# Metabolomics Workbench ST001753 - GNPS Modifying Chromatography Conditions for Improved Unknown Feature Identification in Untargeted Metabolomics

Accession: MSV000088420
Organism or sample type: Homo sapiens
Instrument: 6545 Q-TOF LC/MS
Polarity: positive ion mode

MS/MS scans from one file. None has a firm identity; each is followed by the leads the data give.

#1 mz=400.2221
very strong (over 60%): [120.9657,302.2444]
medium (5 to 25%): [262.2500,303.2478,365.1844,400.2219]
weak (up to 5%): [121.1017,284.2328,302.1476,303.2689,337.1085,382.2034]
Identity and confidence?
The ion is C18H36NNaO5P+. Confidence 0.99.
Peaks:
  400.2219 C18H36NNaO5P+ (precursor)
  302.2444 C18H33NNaO+ (loss of H3PO4)
  262.2500 C16H33NNa+ (loss of C2H3O5P)

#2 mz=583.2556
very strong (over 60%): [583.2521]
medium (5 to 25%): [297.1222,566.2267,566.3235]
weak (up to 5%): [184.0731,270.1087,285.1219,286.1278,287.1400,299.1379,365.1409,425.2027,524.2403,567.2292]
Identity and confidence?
Tentative composition C33H35N4O6+. Confidence 0.80.
Peaks:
  583.2521 C33H35N4O6+ (precursor)
  566.2267 C33H32N3O6+ (loss of NH3)
  365.1409 C25H19NO2+•
  299.1379 C17H19N2O3+
  297.1222 C17H17N2O3+
  287.1400 C19H17N3+•
  286.1278 C13H20NO6+
  285.1219 C16H17N2O3+
  270.1087 C11H16N3O5+

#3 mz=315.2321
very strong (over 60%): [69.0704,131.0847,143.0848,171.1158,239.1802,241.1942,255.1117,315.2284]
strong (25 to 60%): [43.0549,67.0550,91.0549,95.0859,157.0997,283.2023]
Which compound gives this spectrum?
Fragments with one fitting formula: 171.1158 C13H15+, 143.0848 C11H11+, 131.0847 C10H11+, 95.0859 C7H11+, 69.0704 C5H9+. Formula: undetermined. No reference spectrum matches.

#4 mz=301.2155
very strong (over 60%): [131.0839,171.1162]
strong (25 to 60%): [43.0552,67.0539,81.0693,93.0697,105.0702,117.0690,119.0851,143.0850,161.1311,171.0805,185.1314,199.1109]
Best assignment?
The ion is C20H29O2+. Confidence 1.00.
Peaks:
  199.1109 C14H15O+ (loss of C6H14O)
  185.1314 C14H17+ (loss of C6H12O2)
  171.1162 C13H15+ (loss of C7H14O2)
  171.0805 C12H11O+ (loss of C8H18O)
  143.0850 C11H11+ (loss of C9H18O2)
  119.0851 C9H11+ (loss of C11H18O2)
  117.0690 C9H9+ (loss of C11H20O2)
  105.0702 C8H9+ (loss of C12H20O2)
  93.0697 C7H9+
  81.0693 C6H9+
  67.0539 C5H7+

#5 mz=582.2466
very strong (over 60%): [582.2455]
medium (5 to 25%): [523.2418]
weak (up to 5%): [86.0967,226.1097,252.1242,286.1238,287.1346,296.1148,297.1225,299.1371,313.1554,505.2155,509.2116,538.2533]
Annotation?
Fragments with one fitting formula: 86.0967 C5H12N+. Commonly read as 86.0967 (leucine or isoleucine immonium), though other structures fit. Formula: undetermined. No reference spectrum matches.

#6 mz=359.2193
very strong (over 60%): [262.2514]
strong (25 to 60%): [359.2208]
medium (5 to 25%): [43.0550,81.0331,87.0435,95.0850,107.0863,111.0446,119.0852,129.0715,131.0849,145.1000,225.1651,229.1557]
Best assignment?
Tentative composition C20H32NaO4+. Much of the strong signal is not assigned to this ion.

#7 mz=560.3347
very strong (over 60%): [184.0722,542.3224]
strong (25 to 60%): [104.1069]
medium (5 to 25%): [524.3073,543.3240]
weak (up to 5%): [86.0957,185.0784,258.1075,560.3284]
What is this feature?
Probably LPC 20:4;O, C28H50NO8P, as [M+H]+. Confidence 0.81.
Peaks:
  560.3284 C28H51NO8P+ (precursor)
  542.3224 C28H49NO7P+ (loss of H2O)
  184.0722 C5H15NO4P+
  104.1069 C5H14NO+
  86.0957 C5H12N+

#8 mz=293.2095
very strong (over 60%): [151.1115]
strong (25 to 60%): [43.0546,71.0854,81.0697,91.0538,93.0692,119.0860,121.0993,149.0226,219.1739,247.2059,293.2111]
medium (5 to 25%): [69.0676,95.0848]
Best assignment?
Fragments with one fitting formula: 151.1115 C10H15O+, 95.0848 C7H11+, 93.0692 C7H9+, 91.0538 C7H7+, 81.0697 C6H9+, 71.0854 C5H11+, 43.0546 C3H7+. Commonly read as 91.0538 (benzyl or tropylium), though other structures fit. Formula: undetermined. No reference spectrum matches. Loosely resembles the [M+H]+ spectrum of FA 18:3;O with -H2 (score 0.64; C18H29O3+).

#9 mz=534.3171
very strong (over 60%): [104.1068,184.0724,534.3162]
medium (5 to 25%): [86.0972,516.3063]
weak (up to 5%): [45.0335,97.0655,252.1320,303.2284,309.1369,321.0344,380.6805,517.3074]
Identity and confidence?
Probably PC 18:2, C26H48NO8P, as [M+H]+. Confidence 0.86.
Peaks:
  534.3162 C26H49NO8P+ (precursor)
  516.3063 C26H47NO7P+ (loss of H2O)
  184.0724 C5H15NO4P+
  104.1068 C5H14NO+
  86.0972 C5H12N+

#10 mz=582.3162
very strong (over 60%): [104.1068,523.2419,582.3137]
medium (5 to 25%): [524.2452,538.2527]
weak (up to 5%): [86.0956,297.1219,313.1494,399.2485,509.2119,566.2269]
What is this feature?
Tentatively the lipid PC 20:3 (C28H50NO8P, [M+Na]+). Confidence 0.56.
Peaks:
  582.3137 C28H50NNaO8P+ (precursor)
  538.2527 C25H42NNaO8P+ (loss of C3H8)
  523.2419 C25H41NaO8P+ (loss of C3H9N)
  104.1068 C5H14NO+
  86.0956 C5H12N+

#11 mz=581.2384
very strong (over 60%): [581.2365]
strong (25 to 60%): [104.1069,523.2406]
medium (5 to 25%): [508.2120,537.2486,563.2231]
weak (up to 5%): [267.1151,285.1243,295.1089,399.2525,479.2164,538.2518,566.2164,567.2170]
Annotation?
Neutral losses: CO2 to 537.2486. Fragments with one fitting formula: 104.1069 C5H14NO+. Commonly read as 104.1069 (choline), though other structures fit. Formula: undetermined. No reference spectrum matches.

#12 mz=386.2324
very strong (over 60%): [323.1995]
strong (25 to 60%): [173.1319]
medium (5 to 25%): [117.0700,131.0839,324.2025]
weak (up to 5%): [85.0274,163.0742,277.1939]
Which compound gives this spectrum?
[M+NH4]+ of C23H28O4; best candidate, uncertain: CC(C(=O)O)c1ccc(CCCCCc2ccc(C(C)C(=O)O)cc2)cc1. Likely class: Prenol lipids. Confidence 0.54.
Candidates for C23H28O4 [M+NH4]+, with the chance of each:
  CC(C(=O)O)c1ccc(CCCCCc2ccc(C(C)C(=O)O)cc2)cc1 (54%)
  2-[4-[7-[4-(carboxymethyl)phenyl]heptyl]phenyl]acetic acid, O=C(O)Cc1ccc(CCCCCCCc2ccc(CC(=O)O)cc2)cc1 (9%)
  CC(C(=O)O)c1ccc(CC(C)(C)Cc2ccc(C(C)C(=O)O)cc2)cc1 (5%)
  something else (32%)
Peaks:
  323.1995 C22H27O2+ (loss of CH5NO2)
  173.1319 C13H17+
  163.0742 C10H11O2+
  117.0700 C9H9+

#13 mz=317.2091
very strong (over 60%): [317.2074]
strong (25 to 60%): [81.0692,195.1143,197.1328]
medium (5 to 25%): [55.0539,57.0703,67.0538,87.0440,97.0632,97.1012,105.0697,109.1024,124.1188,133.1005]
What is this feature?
Fragments with one fitting formula: 133.1005 C10H13+, 105.0697 C8H9+, 97.1012 C7H13+, 87.0440 C4H7O2+, 81.0692 C6H9+, 67.0538 C5H7+, 57.0703 C4H9+, 55.0539 C4H7+. Tentative formulas, best first: C18H30NaO3+ (score 0.16, explains 58%). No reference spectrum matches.

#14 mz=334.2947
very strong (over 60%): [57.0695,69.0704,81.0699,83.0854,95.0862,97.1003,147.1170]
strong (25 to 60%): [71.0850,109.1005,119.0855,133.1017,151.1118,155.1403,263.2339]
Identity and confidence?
Likely 9,10-Dihydroxystearic acid, CCCCCCCCC(O)C(O)CCCCCCCC(=O)O or a close isomer (C18H36O4, [M+NH4]+). Likely class: Fatty Acyls. Confidence 0.86.
Candidates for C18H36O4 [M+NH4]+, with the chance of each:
  9,10-Dihydroxystearic acid, CCCCCCCCC(O)C(O)CCCCCCCC(=O)O (46%)
  9,18-dihydroxyoctadecanoic acid, O=C(O)CCCCCCCC(O)CCCCCCCCCO (5%)
  10,11-dihydroxy stearic acid, CCCCCCCC(O)C(O)CCCCCCCCC(=O)O (4%)
  10,18-dihydroxyoctadecanoic acid, O=C(O)CCCCCCCCC(O)CCCCCCCCO (4%)
  8,10-dihydroxyoctadecanoic acid, CCCCCCCCC(O)CC(O)CCCCCCC(=O)O (3%)
  something else (38%)
Peaks:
  151.1118 C10H15O+ (loss of C8H25NO3)
  147.1170 C11H15+ (loss of C7H25NO4)
  133.1017 C10H13+
  119.0855 C9H11+
  109.1005 C8H13+
  97.1003 C7H13+
  95.0862 C7H11+
  83.0854 C6H11+
  81.0699 C6H9+
  71.0850 C5H11+
  69.0704 C5H9+
  57.0695 C4H9+

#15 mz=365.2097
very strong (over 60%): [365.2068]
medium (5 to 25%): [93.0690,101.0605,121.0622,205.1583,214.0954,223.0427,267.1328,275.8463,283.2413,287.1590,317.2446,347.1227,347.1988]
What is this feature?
Neutral losses: H2O to 347.1988. Fragments with one fitting formula: 93.0690 C7H9+. Formula: undetermined. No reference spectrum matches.
